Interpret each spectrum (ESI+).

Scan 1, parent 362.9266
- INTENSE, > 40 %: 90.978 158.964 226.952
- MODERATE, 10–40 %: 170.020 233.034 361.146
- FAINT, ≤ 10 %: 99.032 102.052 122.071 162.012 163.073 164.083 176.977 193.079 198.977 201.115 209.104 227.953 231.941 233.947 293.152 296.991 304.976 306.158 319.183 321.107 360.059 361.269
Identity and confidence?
Likely inorganic or metal-containing ion. Retention 9.7 min.

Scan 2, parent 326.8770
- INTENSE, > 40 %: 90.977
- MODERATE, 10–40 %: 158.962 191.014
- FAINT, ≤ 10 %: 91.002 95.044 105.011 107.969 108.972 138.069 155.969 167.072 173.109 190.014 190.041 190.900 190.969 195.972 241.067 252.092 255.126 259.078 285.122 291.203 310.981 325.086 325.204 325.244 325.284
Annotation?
Likely salt cluster ion: C2H4O4Cl2F3Na3K+. Retention 9.7 min.

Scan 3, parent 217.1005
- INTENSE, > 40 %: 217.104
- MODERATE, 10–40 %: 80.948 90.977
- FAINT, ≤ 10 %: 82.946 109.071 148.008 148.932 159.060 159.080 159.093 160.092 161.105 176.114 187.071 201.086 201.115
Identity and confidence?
Likely inorganic or metal-containing ion. This scan alone may not settle the call. Retention 9.7 min.

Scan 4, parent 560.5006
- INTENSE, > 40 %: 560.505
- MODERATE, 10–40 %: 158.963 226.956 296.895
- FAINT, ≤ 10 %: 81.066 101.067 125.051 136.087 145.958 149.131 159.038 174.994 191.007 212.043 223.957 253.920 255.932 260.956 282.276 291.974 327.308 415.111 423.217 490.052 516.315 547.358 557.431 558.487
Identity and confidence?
Best ion formula, uncertain: C36H66NO3+. This scan alone may not settle the call. Retention 9.8 min.

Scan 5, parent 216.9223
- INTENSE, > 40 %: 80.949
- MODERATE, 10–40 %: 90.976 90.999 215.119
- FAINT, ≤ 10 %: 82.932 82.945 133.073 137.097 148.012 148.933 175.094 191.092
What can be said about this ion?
Likely salt cluster ion: C2H2O4ClNa4+. Retention 9.8 min.

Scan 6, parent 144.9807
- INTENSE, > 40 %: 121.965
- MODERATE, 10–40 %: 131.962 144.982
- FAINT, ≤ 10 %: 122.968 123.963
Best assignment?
Likely inorganic or metal-containing ion. Retention 9.8 min.

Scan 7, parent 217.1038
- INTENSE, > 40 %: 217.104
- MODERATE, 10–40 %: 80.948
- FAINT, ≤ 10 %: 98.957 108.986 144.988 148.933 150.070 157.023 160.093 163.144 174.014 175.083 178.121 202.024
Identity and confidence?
Likely inorganic or metal-containing ion. This scan alone may not settle the call. Retention 9.8 min.

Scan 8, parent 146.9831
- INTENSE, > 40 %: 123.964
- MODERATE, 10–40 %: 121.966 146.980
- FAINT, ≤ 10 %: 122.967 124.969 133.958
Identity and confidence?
Likely inorganic or metal-containing ion. Retention 9.8 min.

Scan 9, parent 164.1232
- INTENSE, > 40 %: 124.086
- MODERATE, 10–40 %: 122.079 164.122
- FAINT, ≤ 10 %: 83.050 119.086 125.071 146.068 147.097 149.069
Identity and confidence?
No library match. Formula: undetermined. Retention 9.8 min.

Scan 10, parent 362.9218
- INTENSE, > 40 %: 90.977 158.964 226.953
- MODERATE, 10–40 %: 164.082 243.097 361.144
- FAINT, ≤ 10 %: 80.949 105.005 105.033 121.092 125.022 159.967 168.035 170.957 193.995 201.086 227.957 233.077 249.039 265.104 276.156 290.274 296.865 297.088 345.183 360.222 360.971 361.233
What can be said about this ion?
Likely inorganic or metal-containing ion. Retention 9.8 min.

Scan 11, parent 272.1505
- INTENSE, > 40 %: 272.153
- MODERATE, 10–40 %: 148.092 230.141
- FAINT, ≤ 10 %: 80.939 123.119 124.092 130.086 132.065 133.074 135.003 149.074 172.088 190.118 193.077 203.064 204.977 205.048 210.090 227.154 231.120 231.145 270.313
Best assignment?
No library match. Formula: undetermined. Neutral losses: C2H2O to 230.141. Low-mass fragments fit 132.065 C5H10NO3+. Retention 10.0 min.

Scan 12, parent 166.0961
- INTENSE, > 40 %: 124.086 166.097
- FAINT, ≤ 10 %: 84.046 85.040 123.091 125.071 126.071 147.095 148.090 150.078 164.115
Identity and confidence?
Ion C8H12N3O+, likely [M+H]+ of C8H11N3O; structure open. Retention 10.0 min.
Peak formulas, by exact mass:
  124.086 C6H10N3+
  125.071 C6H9N2O+
  166.097 C8H12N3O+ precursor
Structure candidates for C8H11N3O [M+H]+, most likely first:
  CC(=O)Nc1ccc(C)c(N)n1 (in silico) 0.08
  CC(=O)Nc1cc(C)cc(N)n1 (in silico) 0.04
  CC(=O)Nc1nc(N)ccc1C (in silico) 0.03
  not listed 0.85

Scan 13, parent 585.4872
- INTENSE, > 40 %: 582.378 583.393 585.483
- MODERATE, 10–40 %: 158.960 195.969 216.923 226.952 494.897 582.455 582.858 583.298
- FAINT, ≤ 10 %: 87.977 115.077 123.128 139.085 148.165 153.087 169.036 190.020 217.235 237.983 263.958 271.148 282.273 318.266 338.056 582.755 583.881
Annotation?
Best ion formula, uncertain: C36H66NaO4+. This scan alone may not settle the call. Much of the strong signal is not assigned to this ion. Retention 10.1 min.

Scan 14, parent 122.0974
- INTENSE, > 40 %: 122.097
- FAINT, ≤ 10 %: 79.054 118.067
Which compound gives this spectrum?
Best ion formula, uncertain: C8H12N+. This scan alone may not settle the call. Retention 10.1 min.
Peak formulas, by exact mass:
  79.054 C6H7+
  122.097 C8H12N+ precursor

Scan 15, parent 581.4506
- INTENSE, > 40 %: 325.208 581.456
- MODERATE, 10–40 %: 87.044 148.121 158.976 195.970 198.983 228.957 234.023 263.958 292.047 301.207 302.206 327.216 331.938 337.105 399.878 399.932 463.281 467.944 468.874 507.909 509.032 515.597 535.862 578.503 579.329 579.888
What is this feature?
Best ion formula, uncertain: C36H62NaO4+. This scan alone may not settle the call. Much of the strong signal is not assigned to this ion. Retention 10.2 min.

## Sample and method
Source: Homo sapiens
MS platform: impact
Material: feces
Method: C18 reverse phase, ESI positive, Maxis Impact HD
Clinical group: healthy
Extract: ethanol-water (9:1)
Time: day 12
Data set: Malawi Legume Study
